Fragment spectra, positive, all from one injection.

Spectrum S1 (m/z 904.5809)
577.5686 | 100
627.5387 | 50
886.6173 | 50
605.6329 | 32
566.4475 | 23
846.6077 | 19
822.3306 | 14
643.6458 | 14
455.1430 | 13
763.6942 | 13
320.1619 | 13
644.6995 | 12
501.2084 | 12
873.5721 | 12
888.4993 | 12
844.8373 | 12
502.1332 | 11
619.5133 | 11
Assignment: Tentative composition C47H87NO13P+. Confidence 0.59. RT 47.8 min.
Peak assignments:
  m/z 619.5133 C38H69NO5+•
  m/z 577.5686 C42H73+
  m/z 566.4475 C34H62O6+•
  m/z 455.1430 C21H28O9P+
  m/z 320.1619 C21H22NO2+

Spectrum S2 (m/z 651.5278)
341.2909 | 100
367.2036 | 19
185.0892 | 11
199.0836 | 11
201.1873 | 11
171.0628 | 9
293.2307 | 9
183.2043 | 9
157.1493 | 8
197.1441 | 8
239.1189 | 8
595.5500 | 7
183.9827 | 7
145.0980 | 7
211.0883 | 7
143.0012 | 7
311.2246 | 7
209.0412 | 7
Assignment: The ion is C43H71O4+. This scan alone may not settle the call. Some main peaks are unassigned, so the spectrum may be mixed. RT 47.2 min.

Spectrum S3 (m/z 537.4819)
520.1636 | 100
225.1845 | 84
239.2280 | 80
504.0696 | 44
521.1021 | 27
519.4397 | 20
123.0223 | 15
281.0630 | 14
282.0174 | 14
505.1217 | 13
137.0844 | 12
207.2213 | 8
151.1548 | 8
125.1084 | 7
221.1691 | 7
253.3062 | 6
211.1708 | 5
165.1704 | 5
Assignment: The ion is C34H65O4+. This scan alone may not settle the call. RT 44.5 min.

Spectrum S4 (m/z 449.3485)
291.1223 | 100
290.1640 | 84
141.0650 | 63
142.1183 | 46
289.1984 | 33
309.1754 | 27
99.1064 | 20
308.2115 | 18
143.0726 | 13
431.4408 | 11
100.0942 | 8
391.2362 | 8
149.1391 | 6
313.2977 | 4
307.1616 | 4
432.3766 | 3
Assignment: By mass alone: 149.1391 C5H17N4O+, 141.0650 C6H9N2O2+. RT 45.7 min.

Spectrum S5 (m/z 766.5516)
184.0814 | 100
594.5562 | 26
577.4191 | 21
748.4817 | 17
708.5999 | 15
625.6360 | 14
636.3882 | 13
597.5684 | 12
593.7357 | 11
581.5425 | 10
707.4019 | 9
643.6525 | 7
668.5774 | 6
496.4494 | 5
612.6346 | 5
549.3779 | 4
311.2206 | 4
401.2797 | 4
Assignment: Tentative composition C40H81NO10P+. RT 47.8 min.

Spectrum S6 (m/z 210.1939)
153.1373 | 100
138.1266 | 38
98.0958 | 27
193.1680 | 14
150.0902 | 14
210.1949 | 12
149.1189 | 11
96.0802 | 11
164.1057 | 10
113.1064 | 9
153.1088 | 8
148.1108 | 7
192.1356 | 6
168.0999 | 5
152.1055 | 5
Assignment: Ion C12H24N3+, likely [M+H]+ of C12H23N3; structure open. Confidence 0.84. RT 46.3 min.
Peak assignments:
  m/z 210.1949 C12H24N3+ (precursor)
  m/z 193.1680 C12H21N2+ (loss of NH3)
  m/z 153.1373 C9H17N2+ (loss of C3H7N)
  m/z 149.1189 C10H15N+•
  m/z 138.1266 C9H16N+ (loss of C3H8N2)
  m/z 113.1064 C6H13N2+ (loss of C6H11N)
  m/z 98.0958 C6H12N+ (loss of C6H12N2)
  m/z 96.0802 C6H10N+ (loss of C6H14N2)

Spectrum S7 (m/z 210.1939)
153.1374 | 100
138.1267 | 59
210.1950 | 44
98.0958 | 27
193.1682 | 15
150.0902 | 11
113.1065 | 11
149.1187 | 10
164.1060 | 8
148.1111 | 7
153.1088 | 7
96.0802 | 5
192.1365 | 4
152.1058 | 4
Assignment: Ion C12H24N3+, likely [M+H]+ of C12H23N3; structure open. Confidence 0.85. RT 45.0 min.
Peak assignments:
  m/z 210.1950 C12H24N3+ (precursor)
  m/z 193.1682 C12H21N2+ (loss of NH3)
  m/z 153.1374 C9H17N2+ (loss of C3H7N)
  m/z 138.1267 C9H16N+ (loss of C3H8N2)
  m/z 113.1065 C6H13N2+ (loss of C6H11N)
  m/z 98.0958 C6H12N+ (loss of C6H12N2)
  m/z 96.0802 C6H10N+ (loss of C6H14N2)

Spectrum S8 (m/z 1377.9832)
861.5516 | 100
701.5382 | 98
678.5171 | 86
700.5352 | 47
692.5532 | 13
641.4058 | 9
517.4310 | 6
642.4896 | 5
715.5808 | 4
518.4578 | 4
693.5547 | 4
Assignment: Tentative composition C72H144N2NaO16P2+. This scan alone may not settle the call. Some main peaks are unassigned, so the spectrum may be mixed. RT 45.1 min.

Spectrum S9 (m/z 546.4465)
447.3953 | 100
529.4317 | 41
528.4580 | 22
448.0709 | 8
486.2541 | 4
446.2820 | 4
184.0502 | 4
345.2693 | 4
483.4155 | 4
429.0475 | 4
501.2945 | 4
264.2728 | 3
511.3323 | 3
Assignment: Tentative composition C34H60NO4+. Confidence 0.54. RT 45.7 min.
Peak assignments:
  m/z 447.3953 C33H51+ (loss of CH9NO4)

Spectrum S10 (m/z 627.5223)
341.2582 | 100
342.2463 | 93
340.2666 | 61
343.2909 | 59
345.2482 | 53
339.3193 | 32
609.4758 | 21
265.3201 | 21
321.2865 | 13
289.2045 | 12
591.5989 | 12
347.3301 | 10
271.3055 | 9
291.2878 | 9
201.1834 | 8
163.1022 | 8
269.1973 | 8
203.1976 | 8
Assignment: Not annotated. RT 45.2 min.

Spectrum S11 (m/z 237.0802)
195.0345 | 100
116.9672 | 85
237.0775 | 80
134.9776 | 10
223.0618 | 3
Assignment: Probably not a sample metabolite as such: calcium adduct ion, CaC8H21O3S+. Confidence 0.93. RT 46.3 min.

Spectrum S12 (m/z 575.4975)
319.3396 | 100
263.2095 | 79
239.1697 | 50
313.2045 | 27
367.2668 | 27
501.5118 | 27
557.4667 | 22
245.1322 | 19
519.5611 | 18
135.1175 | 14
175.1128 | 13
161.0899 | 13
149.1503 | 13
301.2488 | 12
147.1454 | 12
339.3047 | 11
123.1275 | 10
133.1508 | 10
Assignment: The ion is C37H67O4+. This scan alone may not settle the call. Some main peaks are unassigned, so the spectrum may be mixed. RT 46.9 min.

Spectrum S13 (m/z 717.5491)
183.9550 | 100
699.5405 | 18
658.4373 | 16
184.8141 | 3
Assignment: Mass differences fit H2O to 699.5405. Ranked ion formulas (unconfirmed): C39H78N2O7P+ 0.52. If right, neutral C39H77N2O7P, [M+H]+. RT 45.3 min.

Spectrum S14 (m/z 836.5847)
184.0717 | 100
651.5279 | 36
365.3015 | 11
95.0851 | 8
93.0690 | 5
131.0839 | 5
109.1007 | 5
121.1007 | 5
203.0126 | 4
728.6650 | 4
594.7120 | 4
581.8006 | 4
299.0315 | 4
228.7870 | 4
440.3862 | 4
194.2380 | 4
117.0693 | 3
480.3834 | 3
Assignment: By mass alone: 95.0851 C7H11+, 93.0690 C7H9+. RT 46.4 min.

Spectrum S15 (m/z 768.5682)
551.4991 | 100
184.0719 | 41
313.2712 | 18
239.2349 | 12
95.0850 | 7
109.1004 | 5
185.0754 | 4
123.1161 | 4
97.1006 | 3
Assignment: By mass alone: 109.1004 C8H13+, 95.0850 C7H11+. RT 47.3 min.

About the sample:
Organism: Mus musculus
Method: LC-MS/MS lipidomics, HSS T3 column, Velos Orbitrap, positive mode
Strain: C57BL/6J
Material: lung
Study: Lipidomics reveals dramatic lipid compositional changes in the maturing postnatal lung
